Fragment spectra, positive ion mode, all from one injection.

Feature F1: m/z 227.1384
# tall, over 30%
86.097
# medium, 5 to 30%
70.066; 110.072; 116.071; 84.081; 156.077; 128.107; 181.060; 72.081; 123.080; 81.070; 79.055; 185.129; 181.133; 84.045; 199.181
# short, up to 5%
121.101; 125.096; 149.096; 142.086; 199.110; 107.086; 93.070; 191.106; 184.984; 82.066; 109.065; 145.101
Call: C11H19N2O3+; most likely C11H18N2O3 as [M+H]+. No structure assigned. A better scan would help confirm this. Confidence 0.81. Retention time: 500 s.
Possible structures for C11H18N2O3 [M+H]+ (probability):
  cyclo(2-Hydroxy-Pro-Leu), CC(C)CC1NC(=O)C2(O)CCCN2C1=O: 0.07
  CC(C)C(NC(=O)C1CCC=CN1)C(=O)O (in silico): 0.04
  Staphyloamide A, CCC(C)C1NC(=O)C2(O)CCCN2C1=O: 0.03
  none of these: 0.86
Fragment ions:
  m/z 70.066 C4H8N+
  m/z 72.081 C4H10N+
  m/z 79.055 C6H7+
  m/z 81.070 C6H9+
  m/z 82.066 C5H8N+
  m/z 84.045 C4H6NO+
  m/z 84.081 C5H10N+
  m/z 86.097 C5H12N+
  m/z 93.070 C7H9+
  m/z 107.086 C8H11+
  m/z 116.071 C5H10NO2+
  m/z 121.101 C9H13+
  m/z 123.080 C8H11O+
  m/z 125.096 C8H13O+
  m/z 128.107 C7H14NO+ loss of C4H5NO2
  m/z 142.086 C7H12NO2+ loss of C4H7NO
  m/z 149.096 C10H13O+ loss of CH6N2O2
  m/z 181.133 C10H17N2O+ loss of CH2O2
  m/z 185.129 C9H17N2O2+ loss of C2H2O

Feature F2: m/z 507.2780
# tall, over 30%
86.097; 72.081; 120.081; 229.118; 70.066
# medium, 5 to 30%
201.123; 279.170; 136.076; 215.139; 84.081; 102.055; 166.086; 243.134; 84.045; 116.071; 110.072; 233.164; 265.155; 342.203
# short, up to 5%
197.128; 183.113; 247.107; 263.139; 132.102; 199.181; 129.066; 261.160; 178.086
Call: Small ions: 136.076 C8H10NO+, 120.081 C8H10N+, 116.071 C5H10NO2+, 110.072 C5H8N3+, 102.055 C4H8NO2+, 86.097 C5H12N+, 84.081 C5H10N+, 84.045 C4H6NO+, 72.081 C4H10N+, 70.066 C4H8N+. Commonly read as 136.076 (tyrosine immonium), 120.081 (phenylalanine immonium), 86.097 (leucine or isoleucine immonium), though other structures fit. Retention time: 501 s.

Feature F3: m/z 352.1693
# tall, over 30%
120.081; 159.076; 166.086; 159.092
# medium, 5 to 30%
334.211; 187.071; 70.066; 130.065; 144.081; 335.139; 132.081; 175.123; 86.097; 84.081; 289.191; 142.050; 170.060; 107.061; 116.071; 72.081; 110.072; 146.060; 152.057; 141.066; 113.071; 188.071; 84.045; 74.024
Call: Small ions: 159.092 C10H11N2+, 159.076 C6H11N2O3+, 144.081 C10H10N+, 142.050 C6H8NO3+, 141.066 C6H9N2O2+, 132.081 C9H10N+, 130.065 C9H8N+, 120.081 C8H10N+, 116.071 C5H10NO2+, 113.071 C5H9N2O+, 110.072 C5H8N3+, 107.061 C6H7N2+, 86.097 C5H12N+, 84.081 C5H10N+, 84.045 C4H6NO+, 74.024 C2H4NO2+, 72.081 C4H10N+. Commonly read as 159.092 (tryptophan immonium), 130.065 (indole methylene), 120.081 (phenylalanine immonium), though other structures fit. Retention time: 504 s.

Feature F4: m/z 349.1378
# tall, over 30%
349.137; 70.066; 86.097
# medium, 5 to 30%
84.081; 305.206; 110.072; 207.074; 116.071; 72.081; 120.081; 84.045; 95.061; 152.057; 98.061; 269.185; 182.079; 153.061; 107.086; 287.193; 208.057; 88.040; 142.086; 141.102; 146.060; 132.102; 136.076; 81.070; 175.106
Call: Neutral losses: C8H13NO5 to 146.060. Small ions: 142.086 C7H12NO2+, 141.102 C7H13N2O+, 136.076 C8H10NO+, 132.102 C6H14NO2+, 120.081 C8H10N+, 116.071 C5H10NO2+, 110.072 C5H8N3+, 107.086 C8H11+, 98.061 C5H8NO+, 95.061 C5H7N2+, 88.040 C3H6NO2+, 86.097 C5H12N+, 84.081 C5H10N+, 84.045 C4H6NO+, 81.070 C6H9+, 72.081 C4H10N+, 70.066 C4H8N+. Commonly read as 120.081 (phenylalanine immonium), 110.072 (histidine immonium), 86.097 (leucine or isoleucine immonium), though other structures fit. Retention time: 504 s.

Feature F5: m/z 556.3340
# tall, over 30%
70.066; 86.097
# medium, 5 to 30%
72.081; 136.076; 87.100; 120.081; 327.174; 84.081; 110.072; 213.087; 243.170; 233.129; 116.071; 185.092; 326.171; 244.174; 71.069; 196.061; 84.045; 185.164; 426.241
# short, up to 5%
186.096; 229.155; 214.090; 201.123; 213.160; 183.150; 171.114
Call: Tentative composition C26H46N5O8+. Confidence 0.61. Retention time: 505 s.
Fragment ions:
  m/z 70.066 C4H8N+
  m/z 72.081 C4H10N+
  m/z 84.045 C4H6NO+
  m/z 84.081 C5H10N+
  m/z 86.097 C5H12N+
  m/z 110.072 C5H8N3+
  m/z 116.071 C5H10NO2+
  m/z 120.081 C8H10N+
  m/z 136.076 C8H10NO+
  m/z 185.092 C8H13N2O3+
  m/z 185.164 C10H21N2O+
  m/z 196.061 C9H10NO4+
  m/z 213.087 C9H13N2O4+
  m/z 233.129 C13H17N2O2+
  m/z 243.170 C12H23N2O3+
  m/z 326.171 C15H24N3O5+
  m/z 426.241 C24H32N3O4+

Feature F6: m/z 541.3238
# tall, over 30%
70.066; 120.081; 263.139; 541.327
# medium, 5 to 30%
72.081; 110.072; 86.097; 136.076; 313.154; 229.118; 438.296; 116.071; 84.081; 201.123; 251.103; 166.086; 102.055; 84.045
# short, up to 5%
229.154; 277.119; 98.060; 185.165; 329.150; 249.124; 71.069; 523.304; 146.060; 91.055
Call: Small ions: 136.076 C8H10NO+, 120.081 C8H10N+, 116.071 C5H10NO2+, 110.072 C5H8N3+, 102.055 C4H8NO2+, 86.097 C5H12N+, 84.081 C5H10N+, 84.045 C4H6NO+, 72.081 C4H10N+. Commonly read as 136.076 (tyrosine immonium), 120.081 (phenylalanine immonium), 110.072 (histidine immonium), though other structures fit. Retention time: 506 s.

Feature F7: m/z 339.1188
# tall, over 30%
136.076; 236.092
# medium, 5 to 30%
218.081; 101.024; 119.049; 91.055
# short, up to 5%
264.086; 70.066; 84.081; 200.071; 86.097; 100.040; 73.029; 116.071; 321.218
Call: Tentative composition C15H19N2O7+. Confidence 0.69. Retention time: 506 s.
Fragment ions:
  m/z 91.055 C7H7+
  m/z 101.024 C4H5O3+
  m/z 119.049 C8H7O+
  m/z 136.076 C8H10NO+
  m/z 218.081 C12H12NO3+
  m/z 236.092 C12H14NO4+

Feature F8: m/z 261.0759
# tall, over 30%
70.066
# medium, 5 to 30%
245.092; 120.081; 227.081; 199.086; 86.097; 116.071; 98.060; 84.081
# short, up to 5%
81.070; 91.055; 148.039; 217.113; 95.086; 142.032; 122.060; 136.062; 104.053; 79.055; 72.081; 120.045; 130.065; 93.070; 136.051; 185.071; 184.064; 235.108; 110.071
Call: Small ions: 116.071 C5H10NO2+, 98.060 C5H8NO+, 86.097 C5H12N+, 84.081 C5H10N+, 70.066 C4H8N+. Commonly read as 70.066 (proline immonium), though other structures fit. Retention time: 507 s.

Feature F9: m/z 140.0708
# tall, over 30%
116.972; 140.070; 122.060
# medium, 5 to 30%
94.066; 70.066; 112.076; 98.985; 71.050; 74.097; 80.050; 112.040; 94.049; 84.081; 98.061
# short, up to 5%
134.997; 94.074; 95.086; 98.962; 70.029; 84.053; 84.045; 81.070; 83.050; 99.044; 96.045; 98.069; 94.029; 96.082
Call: Composition C7H10NO2+; not identified further. Retention time: 508 s.

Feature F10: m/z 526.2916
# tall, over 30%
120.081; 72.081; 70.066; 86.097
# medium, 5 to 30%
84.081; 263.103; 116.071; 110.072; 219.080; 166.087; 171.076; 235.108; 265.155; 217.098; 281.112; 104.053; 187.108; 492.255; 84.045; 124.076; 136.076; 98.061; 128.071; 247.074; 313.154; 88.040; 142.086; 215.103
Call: [M+H]+ of C30H35N7O2; best candidate, uncertain: Almonertinib, C=CC(=O)Nc1cc(Nc2nccc(-c3cn(C4CC4)c4ccccc34)n2)c(OC)cc1N(C)CCN(C)C. Confidence 0.58. Retention time: 510 s.
Possible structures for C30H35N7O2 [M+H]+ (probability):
  Almonertinib, C=CC(=O)Nc1cc(Nc2nccc(-c3cn(C4CC4)c4ccccc34)n2)c(OC)cc1N(C)CCN(C)C: 0.58
  none of these: 0.42
Fragment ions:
  m/z 70.066 C4H8N+
  m/z 72.081 C4H10N+
  m/z 84.045 C4H6NO+
  m/z 84.081 C5H10N+
  m/z 86.097 C5H12N+
  m/z 88.040 C3H6NO2+
  m/z 98.061 C5H8NO+
  m/z 110.072 C5H8N3+
  m/z 116.071 C5H10NO2+
  m/z 120.081 C8H10N+
  m/z 124.076 C7H10NO+
  m/z 128.071 C6H10NO2+
  m/z 136.076 C8H10NO+
  m/z 142.086 C7H12NO2+
  m/z 166.087 C9H12NO2+
  m/z 171.076 C5H9N5O2+•
  m/z 217.098 C12H13N2O2+
  m/z 219.080 C14H9N3+•
  m/z 235.108 C10H13N5O2+•
  m/z 265.155 C12H19N5O2+•

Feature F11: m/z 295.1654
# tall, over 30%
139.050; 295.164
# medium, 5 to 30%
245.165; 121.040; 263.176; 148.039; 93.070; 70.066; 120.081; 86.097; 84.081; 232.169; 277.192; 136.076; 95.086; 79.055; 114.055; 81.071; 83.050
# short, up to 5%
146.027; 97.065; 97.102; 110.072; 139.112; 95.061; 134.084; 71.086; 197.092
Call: Small ions: 139.050 C6H7N2O2+, 136.076 C8H10NO+, 120.081 C8H10N+, 114.055 C5H8NO2+, 95.086 C7H11+, 93.070 C7H9+, 86.097 C5H12N+, 84.081 C5H10N+, 83.050 C5H7O+, 81.071 C6H9+, 79.055 C6H7+, 70.066 C4H8N+. Ranked ion formulas (unconfirmed): C15H23N2O4+ 0.40. Retention time: 512 s.

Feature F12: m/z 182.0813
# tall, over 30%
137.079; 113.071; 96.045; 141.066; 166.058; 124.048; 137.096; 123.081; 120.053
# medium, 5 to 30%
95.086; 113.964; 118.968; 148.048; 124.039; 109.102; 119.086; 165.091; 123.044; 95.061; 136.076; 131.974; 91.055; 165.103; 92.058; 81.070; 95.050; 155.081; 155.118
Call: C9H12NO3+; most likely C9H11NO3 as [M+H]+. No structure assigned. Some main peaks are unassigned, so the spectrum may be mixed. Retention time: 512 s.

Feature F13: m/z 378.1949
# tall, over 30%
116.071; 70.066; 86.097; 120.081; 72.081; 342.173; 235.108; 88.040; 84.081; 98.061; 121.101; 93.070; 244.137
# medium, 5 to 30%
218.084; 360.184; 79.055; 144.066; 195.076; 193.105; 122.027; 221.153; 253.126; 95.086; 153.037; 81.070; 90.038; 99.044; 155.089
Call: Small ions: 144.066 C6H10NO3+, 121.101 C9H13+, 120.081 C8H10N+, 116.071 C5H10NO2+, 99.044 C5H7O2+, 98.061 C5H8NO+, 95.086 C7H11+, 93.070 C7H9+, 88.040 C3H6NO2+, 86.097 C5H12N+, 84.081 C5H10N+, 81.070 C6H9+, 79.055 C6H7+. Commonly read as 120.081 (phenylalanine immonium), 86.097 (leucine or isoleucine immonium), 84.081 (lysine or pipecolate immonium), though other structures fit. Retention time: 513 s.

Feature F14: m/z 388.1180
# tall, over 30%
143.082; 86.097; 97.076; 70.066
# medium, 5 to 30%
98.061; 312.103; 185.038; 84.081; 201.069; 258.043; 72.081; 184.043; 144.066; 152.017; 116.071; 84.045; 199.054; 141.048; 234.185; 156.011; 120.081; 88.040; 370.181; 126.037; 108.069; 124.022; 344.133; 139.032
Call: C15H22N3O7S+; most likely C15H21N3O7S as [M+H]+. No structure assigned. Confidence 0.70. Retention time: 515 s.
Fragment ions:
  m/z 70.066 C4H8N+
  m/z 72.081 C4H10N+
  m/z 84.045 C4H6NO+
  m/z 84.081 C5H10N+
  m/z 86.097 C5H12N+
  m/z 88.040 C3H6NO2+
  m/z 97.076 C5H9N2+
  m/z 98.061 C5H8NO+
  m/z 116.071 C5H10NO2+
  m/z 120.081 C8H10N+
  m/z 124.022 C6H6NS+
  m/z 126.037 C6H8NS+
  m/z 139.032 C6H7N2S+
  m/z 141.048 C6H9N2S+
  m/z 143.082 C6H11N2O2+
  m/z 144.066 C6H10NO3+
  m/z 152.017 C7H6NOS+
  m/z 156.011 C6H6NO2S+
  m/z 184.043 C8H10NO2S+
  m/z 185.038 C7H9N2O2S+
  m/z 199.054 C8H11N2O2S+
  m/z 201.069 C8H13N2O2S+
  m/z 258.043 C10H12NO5S+
  m/z 312.103 C13H18N3O4S+ loss of C2H4O3

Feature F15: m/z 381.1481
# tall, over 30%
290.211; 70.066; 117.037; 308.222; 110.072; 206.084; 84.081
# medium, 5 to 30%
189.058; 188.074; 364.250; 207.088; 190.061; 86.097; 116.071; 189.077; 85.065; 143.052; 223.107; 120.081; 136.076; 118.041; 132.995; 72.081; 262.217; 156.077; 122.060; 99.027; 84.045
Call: Small ions: 156.077 C6H10N3O2+, 136.076 C8H10NO+, 122.060 C7H8NO+, 120.081 C8H10N+, 116.071 C5H10NO2+, 110.072 C5H8N3+, 86.097 C5H12N+, 85.065 C5H9O+, 84.081 C5H10N+, 84.045 C4H6NO+, 72.081 C4H10N+, 70.066 C4H8N+. Commonly read as 120.081 (phenylalanine immonium), 110.072 (histidine immonium), 86.097 (leucine or isoleucine immonium), though other structures fit. Retention time: 516 s.

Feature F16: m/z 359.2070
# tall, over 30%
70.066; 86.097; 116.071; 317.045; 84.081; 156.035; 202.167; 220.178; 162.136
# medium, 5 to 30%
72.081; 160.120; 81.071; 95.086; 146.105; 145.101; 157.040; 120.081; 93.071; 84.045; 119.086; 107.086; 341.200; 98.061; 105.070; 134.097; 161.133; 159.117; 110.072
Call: Small ions: 161.133 C12H17+, 159.117 C12H15+, 145.101 C11H13+, 134.097 C9H12N+, 120.081 C8H10N+, 119.086 C9H11+, 116.071 C5H10NO2+, 110.072 C5H8N3+, 107.086 C8H11+, 105.070 C8H9+, 98.061 C5H8NO+, 95.086 C7H11+, 93.071 C7H9+, 86.097 C5H12N+, 84.081 C5H10N+, 84.045 C4H6NO+, 81.071 C6H9+. Commonly read as 120.081 (phenylalanine immonium), 110.072 (histidine immonium), 86.097 (leucine or isoleucine immonium), though other structures fit. Retention time: 520 s.

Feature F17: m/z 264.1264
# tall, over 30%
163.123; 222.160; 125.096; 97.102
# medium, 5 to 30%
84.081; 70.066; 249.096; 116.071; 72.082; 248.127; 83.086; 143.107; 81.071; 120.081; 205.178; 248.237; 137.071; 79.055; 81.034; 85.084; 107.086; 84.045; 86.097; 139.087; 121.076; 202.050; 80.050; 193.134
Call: Tentative composition C11H22NO4S+. The call may need more than this one scan. Some main peaks are unassigned, so the spectrum may be mixed. Retention time: 522 s.

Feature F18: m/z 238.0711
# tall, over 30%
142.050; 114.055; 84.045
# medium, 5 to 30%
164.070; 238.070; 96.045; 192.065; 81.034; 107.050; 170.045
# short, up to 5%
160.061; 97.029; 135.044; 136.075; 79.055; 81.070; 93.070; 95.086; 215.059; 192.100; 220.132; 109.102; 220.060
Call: [M+H]+ of C11H11NO5; best candidate, uncertain: O=C(CN1C(=O)CCC1C(=O)O)c1ccco1. Confidence 0.68. Retention time: 524 s.
Possible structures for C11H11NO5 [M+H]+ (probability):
  O=C(CN1C(=O)CCC1C(=O)O)c1ccco1: 0.68
  none of these: 0.32
Fragment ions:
  m/z 81.034 C5H5O+
  m/z 84.045 C4H6NO+
  m/z 96.045 C5H6NO+
  m/z 107.050 C7H7O+
  m/z 114.055 C5H8NO2+
  m/z 142.050 C6H8NO3+ loss of C5H4O2
  m/z 164.070 C9H10NO2+ loss of C2H2O3
  m/z 170.045 C7H8NO4+ loss of C4H4O
  m/z 192.065 C10H10NO3+ loss of CH2O2
  m/z 238.070 C11H12NO5+ (precursor)

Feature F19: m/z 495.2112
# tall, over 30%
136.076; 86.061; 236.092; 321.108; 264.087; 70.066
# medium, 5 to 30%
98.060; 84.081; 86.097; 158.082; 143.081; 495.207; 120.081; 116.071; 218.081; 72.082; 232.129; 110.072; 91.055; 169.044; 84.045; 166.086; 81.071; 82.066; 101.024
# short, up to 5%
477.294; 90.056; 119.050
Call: Small ions: 158.082 C7H12NO3+, 143.081 C6H11N2O2+, 136.076 C8H10NO+, 120.081 C8H10N+, 116.071 C5H10NO2+, 110.072 C5H8N3+, 98.060 C5H8NO+, 91.055 C7H7+, 86.097 C5H12N+, 86.061 C4H8NO+, 84.081 C5H10N+. Commonly read as 136.076 (tyrosine immonium), 86.097 (leucine or isoleucine immonium), 84.081 (lysine or pipecolate immonium), though other structures fit. Ranked ion formulas (unconfirmed): C27H31N2O7+ 0.17. Retention time: 531 s.

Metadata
Organism or sample type: Streptomyces clavuligerus
Instrument: Q Exactive
Study design: Streptomyces species, including clavulanic acid producers, were grown on solid media and extracted with methanol (M) or PBS. Extracts were compared by untargeted LC-MS/MS to link metabolites to biosynthetic gene clusters. Runs include overexpression and knockout strains versus wild type, several media, environmental samples, media controls and blanks.
This injection: genotype: nocE overexpression; extract: methanol
Dataset: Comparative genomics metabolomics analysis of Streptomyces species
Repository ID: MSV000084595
